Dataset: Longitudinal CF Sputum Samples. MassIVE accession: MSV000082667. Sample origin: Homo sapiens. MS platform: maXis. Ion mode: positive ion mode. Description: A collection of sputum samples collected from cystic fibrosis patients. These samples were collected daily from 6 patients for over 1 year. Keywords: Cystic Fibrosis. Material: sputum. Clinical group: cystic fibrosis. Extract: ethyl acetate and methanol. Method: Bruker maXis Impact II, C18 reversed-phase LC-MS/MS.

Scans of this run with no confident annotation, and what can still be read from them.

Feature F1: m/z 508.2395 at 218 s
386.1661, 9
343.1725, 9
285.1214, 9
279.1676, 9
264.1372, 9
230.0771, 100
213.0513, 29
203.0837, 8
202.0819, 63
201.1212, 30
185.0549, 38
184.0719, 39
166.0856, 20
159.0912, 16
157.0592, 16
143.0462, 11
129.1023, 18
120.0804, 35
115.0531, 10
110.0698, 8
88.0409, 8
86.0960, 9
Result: Low-mass fragments fit 159.0912 C10H11N2+, 120.0804 C8H10N+, 86.0960 C5H12N+. Commonly read as 159.0912 (tryptophan immonium), 120.0804 (phenylalanine immonium), though other structures fit.

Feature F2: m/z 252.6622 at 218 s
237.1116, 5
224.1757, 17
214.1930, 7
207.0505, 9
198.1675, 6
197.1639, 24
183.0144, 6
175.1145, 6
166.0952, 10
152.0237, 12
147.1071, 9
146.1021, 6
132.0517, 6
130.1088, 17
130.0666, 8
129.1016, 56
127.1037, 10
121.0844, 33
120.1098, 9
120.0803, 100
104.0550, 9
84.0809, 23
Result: Unassigned.

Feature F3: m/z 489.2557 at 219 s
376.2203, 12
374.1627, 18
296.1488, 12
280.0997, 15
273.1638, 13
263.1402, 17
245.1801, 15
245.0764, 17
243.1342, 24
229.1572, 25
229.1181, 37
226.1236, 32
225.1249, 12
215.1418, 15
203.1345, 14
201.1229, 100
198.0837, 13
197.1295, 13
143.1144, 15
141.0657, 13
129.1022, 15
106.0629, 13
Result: C21H37N4O9+; most likely C21H36N4O9 as [M+H]+. No structure assigned. This scan alone may not settle the call. Confidence 0.81.
Peak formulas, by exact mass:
129.1022: C6H13N2O+
141.0657: C6H9N2O2+
201.1229: C9H17N2O3+
215.1418: C15H19O+
225.1249: C14H15N3+•
226.1236: C15H16NO+
229.1181: C10H17N2O4+
229.1572: C16H21O+
243.1342: C11H19N2O4+
245.0764: C9H13N2O6+
263.1402: C14H19N2O3+
296.1488: C15H22NO5+
376.2203: C20H30N3O4+

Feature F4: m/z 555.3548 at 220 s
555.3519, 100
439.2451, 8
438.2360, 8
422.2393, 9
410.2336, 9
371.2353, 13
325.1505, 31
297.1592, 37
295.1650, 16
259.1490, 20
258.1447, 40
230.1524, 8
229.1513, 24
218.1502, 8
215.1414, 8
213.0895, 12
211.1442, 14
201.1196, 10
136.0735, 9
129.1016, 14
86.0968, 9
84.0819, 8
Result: Low-mass fragments fit 86.0968 C5H12N+. Commonly read as 86.0968 (leucine or isoleucine immonium), though other structures fit.

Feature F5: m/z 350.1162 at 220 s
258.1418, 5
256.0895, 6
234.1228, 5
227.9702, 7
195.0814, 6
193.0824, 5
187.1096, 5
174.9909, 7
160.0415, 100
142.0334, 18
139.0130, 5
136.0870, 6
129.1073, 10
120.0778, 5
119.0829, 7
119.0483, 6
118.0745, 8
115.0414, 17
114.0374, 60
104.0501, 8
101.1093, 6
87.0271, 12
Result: Likely Ampicillin, CC1(C)SC2C(NC(=O)C(N)c3ccccc3)C(=O)N2C1C(=O)O or a close isomer (C16H19N3O4S, [M+H]+). Confidence 0.78.
Peak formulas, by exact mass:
87.0271: C4H7S+
104.0501: C7H6N+
114.0374: C5H8NS+
119.0483: C8H7O+
136.0870: C7H10N3+
139.0130: C5H3N2O3+
160.0415: C6H10NO2S+
234.1228: C12H16N3O2+
256.0895: C14H14N3S+ (loss of C2H6O4)
Chance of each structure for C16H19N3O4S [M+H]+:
Ampicillin, CC1(C)SC2C(NC(=O)C(N)c3ccccc3)C(=O)N2C1C(=O)O, p=0.35
other, p=0.65

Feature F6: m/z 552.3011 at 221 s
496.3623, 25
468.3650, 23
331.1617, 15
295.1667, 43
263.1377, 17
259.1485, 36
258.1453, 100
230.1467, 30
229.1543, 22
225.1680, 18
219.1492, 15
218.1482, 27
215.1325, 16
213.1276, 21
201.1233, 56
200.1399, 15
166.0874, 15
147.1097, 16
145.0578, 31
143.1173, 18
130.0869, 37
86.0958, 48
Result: Ion formula probably C26H42N5O8+. Confidence 0.56.
Peak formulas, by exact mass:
86.0958: C5H12N+
130.0869: C6H12NO2+
143.1173: C7H15N2O+
200.1399: C9H18N3O2+
201.1233: C9H17N2O3+
213.1276: C15H17O+
218.1482: C9H20N3O3+
219.1492: C13H19N2O+
229.1543: C11H21N2O3+
258.1453: C11H20N3O4+
263.1377: C14H19N2O3+
331.1617: C13H23N4O6+

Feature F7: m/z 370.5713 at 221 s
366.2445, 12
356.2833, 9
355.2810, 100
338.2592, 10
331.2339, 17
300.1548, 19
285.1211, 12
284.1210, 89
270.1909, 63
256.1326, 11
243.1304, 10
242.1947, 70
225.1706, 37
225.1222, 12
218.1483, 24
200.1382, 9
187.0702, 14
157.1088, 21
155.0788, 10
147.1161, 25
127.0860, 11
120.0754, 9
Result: Low-mass fragments fit 147.1161 C11H15+.

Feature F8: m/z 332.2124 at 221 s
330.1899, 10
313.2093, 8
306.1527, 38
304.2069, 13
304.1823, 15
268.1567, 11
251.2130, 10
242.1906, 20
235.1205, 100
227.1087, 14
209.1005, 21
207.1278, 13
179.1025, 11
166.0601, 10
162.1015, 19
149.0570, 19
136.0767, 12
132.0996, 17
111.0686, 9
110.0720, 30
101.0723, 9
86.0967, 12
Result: Mass differences fit C2H4 to 304.1823. Low-mass fragments fit 162.1015 C9H12N3+, 86.0967 C5H12N+.

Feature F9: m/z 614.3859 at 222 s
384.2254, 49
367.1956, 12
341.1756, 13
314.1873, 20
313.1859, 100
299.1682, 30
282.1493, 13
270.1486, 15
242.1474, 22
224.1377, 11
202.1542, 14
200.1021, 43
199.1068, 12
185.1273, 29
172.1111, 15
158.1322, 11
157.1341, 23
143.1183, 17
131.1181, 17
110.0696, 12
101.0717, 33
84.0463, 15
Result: Ion formula probably C28H52N7O8+. Confidence 0.57.
Peak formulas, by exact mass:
101.0717: C4H9N2O+
131.1181: C6H15N2O+
143.1183: C7H15N2O+
157.1341: C8H17N2O+
172.1111: C12H14N+
185.1273: C9H17N2O2+
199.1068: C9H15N2O3+
200.1021: C8H14N3O3+
202.1542: C9H20N3O2+
242.1474: C9H18N6O2+•
270.1486: C17H20NO2+
282.1493: C18H20NO2+
341.1756: C10H25N6O7+
367.1956: C17H27N4O5+
Chance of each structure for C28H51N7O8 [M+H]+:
CCC(C)C(NC(=O)C(NC(=O)C(C)NC(=O)C(C)N)C(C)C)C(=O)NC(CCC(N)=O)C(=O)NC(CC(C)C)C(=O)O, p=0.06
CC(C)CC(N)C(=O)NC(CCC(N)=O)C(=O)NC(C)C(=O)NC(C(=O)NC(C)C(=O)NC(CC(C)C)C(=O)O)C(C)C (in silico), p=0.05
other, p=0.89

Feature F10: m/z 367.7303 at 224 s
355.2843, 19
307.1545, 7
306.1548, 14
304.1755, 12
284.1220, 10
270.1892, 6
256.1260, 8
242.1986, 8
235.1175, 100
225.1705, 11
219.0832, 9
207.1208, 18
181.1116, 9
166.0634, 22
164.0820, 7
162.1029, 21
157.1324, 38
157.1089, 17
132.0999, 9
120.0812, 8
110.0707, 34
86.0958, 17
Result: Low-mass fragments fit 120.0812 C8H10N+, 110.0707 C5H8N3+, 86.0958 C5H12N+. Commonly read as 110.0707 (histidine immonium), 86.0958 (leucine or isoleucine immonium), though other structures fit.

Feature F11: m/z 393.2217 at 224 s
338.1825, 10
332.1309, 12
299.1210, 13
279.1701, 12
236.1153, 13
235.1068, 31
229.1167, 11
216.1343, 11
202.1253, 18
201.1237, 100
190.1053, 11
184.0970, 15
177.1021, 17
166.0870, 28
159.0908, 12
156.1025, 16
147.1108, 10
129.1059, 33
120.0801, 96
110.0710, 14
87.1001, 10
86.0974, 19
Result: Low-mass fragments fit 166.0870 C9H12NO2+, 159.0908 C10H11N2+, 156.1025 C8H14NO2+, 120.0801 C8H10N+. Commonly read as 120.0801 (phenylalanine immonium), though other structures fit.

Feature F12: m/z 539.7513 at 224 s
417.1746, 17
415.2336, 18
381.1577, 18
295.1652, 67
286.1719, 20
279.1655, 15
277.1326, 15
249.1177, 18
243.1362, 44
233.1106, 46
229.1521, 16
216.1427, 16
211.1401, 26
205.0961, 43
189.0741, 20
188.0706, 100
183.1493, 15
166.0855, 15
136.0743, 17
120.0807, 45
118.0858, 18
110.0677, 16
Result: Low-mass fragments fit 120.0807 C8H10N+, 118.0858 C5H12NO2+. Commonly read as 120.0807 (phenylalanine immonium), though other structures fit.

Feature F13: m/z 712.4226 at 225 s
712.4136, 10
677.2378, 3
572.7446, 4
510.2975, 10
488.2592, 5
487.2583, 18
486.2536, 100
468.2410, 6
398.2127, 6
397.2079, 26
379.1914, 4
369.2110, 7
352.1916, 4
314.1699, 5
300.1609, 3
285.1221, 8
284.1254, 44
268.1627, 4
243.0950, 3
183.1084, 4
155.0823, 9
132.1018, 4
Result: C33H58N7O10+; most likely C33H57N7O10 as [M+H]+. No structure assigned. Confidence 0.89.
Peak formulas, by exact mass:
132.1018: C6H14NO2+
285.1221: C16H17N2O3+
468.2410: C16H34N7O9+

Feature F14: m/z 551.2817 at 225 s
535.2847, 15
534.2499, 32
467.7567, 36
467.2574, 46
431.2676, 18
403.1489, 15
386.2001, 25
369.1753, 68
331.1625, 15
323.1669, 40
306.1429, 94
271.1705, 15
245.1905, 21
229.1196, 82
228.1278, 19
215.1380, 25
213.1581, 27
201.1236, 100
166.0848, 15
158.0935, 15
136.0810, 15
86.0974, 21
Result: Ion formula probably C25H39N6O8+. Confidence 0.58.
Peak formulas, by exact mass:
201.1236: C9H17N2O3+
215.1380: C10H19N2O3+
229.1196: C11H13N6+
245.1905: C17H25O+
323.1669: C10H23N6O6+
369.1753: C16H25N4O6+
386.2001: C16H28N5O6+
403.1489: C20H23N2O7+
467.2574: C21H35N6O6+ (loss of C4H4O2)

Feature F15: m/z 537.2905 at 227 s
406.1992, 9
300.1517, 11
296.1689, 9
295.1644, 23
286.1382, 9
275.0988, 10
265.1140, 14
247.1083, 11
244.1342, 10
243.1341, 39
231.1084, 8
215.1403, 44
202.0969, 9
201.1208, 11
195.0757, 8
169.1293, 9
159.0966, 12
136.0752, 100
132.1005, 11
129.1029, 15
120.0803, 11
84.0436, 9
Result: Ion formula probably C26H41N4O8+. Confidence 0.82.
Peak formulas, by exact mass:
84.0436: C4H6NO+
120.0803: C8H10N+
129.1029: C6H13N2O+
136.0752: C8H10NO+
195.0757: C9H11N2O3+
202.0969: C11H12N3O+
215.1403: C13H17N3+•
231.1084: C8H15N4O4+
243.1341: C11H19N2O4+
244.1342: C15H18NO2+
247.1083: C13H15N2O3+
265.1140: C8H17N4O6+
275.0988: C9H15N4O6+
286.1382: C12H20N3O5+
295.1644: C15H23N2O4+
406.1992: C25H28NO4+
